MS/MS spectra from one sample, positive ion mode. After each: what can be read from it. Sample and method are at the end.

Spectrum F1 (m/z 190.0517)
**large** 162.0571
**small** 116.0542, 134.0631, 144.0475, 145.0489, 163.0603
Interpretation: Losses from the precursor: CO to 162.0571, CH2O2 to 144.0475. Composition C7H12NO3S+; not identified further. This scan alone may not settle the call. Eluted at 1.3 min.

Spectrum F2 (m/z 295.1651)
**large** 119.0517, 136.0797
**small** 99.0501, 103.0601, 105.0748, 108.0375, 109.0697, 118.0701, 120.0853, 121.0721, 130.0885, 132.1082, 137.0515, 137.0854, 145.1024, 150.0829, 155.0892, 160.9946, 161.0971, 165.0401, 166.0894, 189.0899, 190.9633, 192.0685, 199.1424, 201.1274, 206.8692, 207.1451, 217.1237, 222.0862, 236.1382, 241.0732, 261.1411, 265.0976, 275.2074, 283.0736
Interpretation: Composition C15H23N2O4+; not identified further. Some main peaks are unassigned, so the spectrum may be mixed. Eluted at 1.5 min.

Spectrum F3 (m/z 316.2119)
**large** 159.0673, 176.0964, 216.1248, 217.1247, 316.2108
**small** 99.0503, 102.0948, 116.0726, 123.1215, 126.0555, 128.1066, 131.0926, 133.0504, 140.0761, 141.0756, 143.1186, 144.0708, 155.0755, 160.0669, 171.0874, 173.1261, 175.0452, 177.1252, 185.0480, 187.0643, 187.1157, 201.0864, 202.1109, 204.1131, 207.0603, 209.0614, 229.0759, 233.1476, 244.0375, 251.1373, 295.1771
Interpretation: Ion formula probably C16H30NO5+. Eluted at 1.5 min.
Possible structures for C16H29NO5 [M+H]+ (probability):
  COC(=O)CCC(=O)OCCN1C(C)(C)CC(O)CC1(C)C, p=20%
  C=C(CC(=O)OC)OOCCN1C(C)(C)CC(O)CC1(C)C, p=12%
  other, p=68%

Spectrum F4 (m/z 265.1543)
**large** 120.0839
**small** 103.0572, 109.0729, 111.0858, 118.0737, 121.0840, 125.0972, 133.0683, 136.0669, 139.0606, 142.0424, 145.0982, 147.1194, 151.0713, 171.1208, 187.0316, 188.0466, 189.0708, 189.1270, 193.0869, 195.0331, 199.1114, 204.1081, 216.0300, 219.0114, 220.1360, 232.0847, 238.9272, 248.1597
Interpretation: Fragments: 193.0869 C11H13O3+, 145.0982 C6H13N2O2+, 125.0972 C8H13O+. Composition C14H21N2O3+; not identified further. Some main peaks are unassigned, so the spectrum may be mixed. Eluted at 1.6 min.

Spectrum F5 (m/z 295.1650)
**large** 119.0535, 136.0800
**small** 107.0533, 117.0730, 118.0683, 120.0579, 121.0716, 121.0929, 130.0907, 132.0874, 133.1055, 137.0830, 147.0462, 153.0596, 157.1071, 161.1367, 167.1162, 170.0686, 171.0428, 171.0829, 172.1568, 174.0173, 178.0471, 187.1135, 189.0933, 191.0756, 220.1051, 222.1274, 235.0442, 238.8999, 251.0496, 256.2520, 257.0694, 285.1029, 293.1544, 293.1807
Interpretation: Composition C15H23N2O4+; not identified further. This scan alone may not settle the call. Some main peaks are unassigned, so the spectrum may be mixed. Eluted at 2.0 min.

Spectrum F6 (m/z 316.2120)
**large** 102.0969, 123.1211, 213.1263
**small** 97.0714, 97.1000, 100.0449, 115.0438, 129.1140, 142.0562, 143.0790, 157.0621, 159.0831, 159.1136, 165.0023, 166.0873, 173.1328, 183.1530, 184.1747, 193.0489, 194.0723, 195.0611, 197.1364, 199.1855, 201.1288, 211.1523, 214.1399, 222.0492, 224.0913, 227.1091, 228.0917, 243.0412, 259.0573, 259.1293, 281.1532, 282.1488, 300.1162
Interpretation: Ion formula probably C16H30NO5+. This scan alone may not settle the call. Some main peaks are unassigned, so the spectrum may be mixed. Eluted at 2.3 min.

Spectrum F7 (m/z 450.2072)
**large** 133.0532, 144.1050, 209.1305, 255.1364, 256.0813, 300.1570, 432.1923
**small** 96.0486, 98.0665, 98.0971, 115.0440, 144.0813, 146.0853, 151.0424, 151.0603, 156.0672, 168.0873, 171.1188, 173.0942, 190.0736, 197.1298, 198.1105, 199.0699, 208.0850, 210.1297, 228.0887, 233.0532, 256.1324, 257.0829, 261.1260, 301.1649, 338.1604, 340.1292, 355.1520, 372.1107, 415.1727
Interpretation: Losses from the precursor: H2O + NH3 to 415.1727. Small ions: 171.1188 C13H15+, 156.0672 C7H10NO3+, 144.0813 C10H10N+, 98.0971 C6H12N+. Eluted at 2.3 min.

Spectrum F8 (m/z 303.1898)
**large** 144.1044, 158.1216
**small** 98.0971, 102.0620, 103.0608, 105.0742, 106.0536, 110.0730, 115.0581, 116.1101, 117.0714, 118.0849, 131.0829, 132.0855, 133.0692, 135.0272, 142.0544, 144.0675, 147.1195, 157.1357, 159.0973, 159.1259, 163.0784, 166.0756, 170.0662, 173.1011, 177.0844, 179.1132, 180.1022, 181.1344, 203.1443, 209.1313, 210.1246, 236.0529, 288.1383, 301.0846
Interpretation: Ion formula probably C14H27N2O5+. This scan alone may not settle the call. Some main peaks are unassigned, so the spectrum may be mixed. Eluted at 2.5 min.

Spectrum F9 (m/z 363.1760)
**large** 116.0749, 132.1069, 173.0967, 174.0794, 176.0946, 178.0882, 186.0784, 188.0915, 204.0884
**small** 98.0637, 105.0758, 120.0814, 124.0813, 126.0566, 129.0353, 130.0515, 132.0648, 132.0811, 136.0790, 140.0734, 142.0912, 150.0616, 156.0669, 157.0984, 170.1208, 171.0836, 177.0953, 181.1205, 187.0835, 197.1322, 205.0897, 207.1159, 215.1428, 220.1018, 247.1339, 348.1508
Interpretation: Small ions: 156.0669 C7H10NO3+, 132.0811 C9H10N+, 130.0515 C5H8NO3+, 126.0566 C6H8NO2+, 120.0814 C8H10N+. Eluted at 2.6 min.

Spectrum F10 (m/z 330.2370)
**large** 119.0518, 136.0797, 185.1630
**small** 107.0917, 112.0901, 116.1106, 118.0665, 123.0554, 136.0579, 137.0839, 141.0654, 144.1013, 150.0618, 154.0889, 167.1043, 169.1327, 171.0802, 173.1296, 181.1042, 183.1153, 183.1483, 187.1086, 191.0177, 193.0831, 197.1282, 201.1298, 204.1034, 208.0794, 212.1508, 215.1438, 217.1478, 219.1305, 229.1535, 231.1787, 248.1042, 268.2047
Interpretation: Ion formula probably C16H32N3O4+. This scan alone may not settle the call. Some main peaks are unassigned, so the spectrum may be mixed. Eluted at 2.6 min.

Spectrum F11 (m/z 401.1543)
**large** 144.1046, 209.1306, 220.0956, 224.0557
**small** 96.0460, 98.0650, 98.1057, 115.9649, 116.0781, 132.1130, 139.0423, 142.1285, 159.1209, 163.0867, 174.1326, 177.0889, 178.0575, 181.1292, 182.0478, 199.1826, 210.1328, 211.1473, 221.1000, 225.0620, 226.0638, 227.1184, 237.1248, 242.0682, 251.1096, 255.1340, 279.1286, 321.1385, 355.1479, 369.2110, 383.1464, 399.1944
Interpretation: Ion formula probably C17H25N2O9+. Eluted at 2.7 min.

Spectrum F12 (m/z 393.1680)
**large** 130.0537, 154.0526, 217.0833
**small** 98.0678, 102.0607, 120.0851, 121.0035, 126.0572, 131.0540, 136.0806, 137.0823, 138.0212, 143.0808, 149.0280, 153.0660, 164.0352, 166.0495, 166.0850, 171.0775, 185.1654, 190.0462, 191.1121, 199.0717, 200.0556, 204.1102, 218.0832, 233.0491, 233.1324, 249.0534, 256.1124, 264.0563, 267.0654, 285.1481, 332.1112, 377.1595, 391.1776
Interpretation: Likely formula C16H28N2O7S ([M+H]+, ion C16H29N2O7S+). Eluted at 2.7 min.

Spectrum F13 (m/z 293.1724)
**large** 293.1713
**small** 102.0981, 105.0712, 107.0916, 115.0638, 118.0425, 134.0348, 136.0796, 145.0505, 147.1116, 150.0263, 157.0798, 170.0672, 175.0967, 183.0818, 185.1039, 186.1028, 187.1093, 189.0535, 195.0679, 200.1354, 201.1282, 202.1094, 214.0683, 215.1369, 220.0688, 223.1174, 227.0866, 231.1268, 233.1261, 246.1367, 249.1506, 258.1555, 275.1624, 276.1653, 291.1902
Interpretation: Losses from the precursor: C3H9NO2 to 202.1094. Eluted at 2.8 min.

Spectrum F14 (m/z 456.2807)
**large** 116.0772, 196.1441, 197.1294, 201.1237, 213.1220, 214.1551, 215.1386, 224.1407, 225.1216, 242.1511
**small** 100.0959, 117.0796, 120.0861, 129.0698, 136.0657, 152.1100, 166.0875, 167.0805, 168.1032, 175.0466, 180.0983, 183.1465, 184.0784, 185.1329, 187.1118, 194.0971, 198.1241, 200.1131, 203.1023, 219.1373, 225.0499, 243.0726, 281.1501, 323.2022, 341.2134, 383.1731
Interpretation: Tentatively Gln-Leu-Val-Pro, CC(C)CC(NC(=O)C(N)CCC(N)=O)C(=O)NC(C(=O)N1CCCC1C(=O)O)C(C)C or a related isomer (C21H37N5O6, [M+H]+). This scan alone may not settle the call. Eluted at 2.8 min.
Possible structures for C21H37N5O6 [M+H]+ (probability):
  Gln-Leu-Val-Pro, CC(C)CC(NC(=O)C(N)CCC(N)=O)C(=O)NC(C(=O)N1CCCC1C(=O)O)C(C)C, p=24%
  other, p=76%

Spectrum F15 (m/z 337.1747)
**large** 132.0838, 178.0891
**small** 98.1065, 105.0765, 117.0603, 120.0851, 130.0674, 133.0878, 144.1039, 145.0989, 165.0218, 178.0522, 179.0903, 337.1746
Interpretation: Composition C17H25N2O5+; not identified further. This scan alone may not settle the call. Some main peaks are unassigned, so the spectrum may be mixed. Eluted at 2.8 min.

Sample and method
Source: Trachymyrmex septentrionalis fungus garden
Acquired on: maXis
Sample: treatment: untreated (dry); material: fungus garden; time: day 4; extract: dichloromethane:methanol 2:1
Title: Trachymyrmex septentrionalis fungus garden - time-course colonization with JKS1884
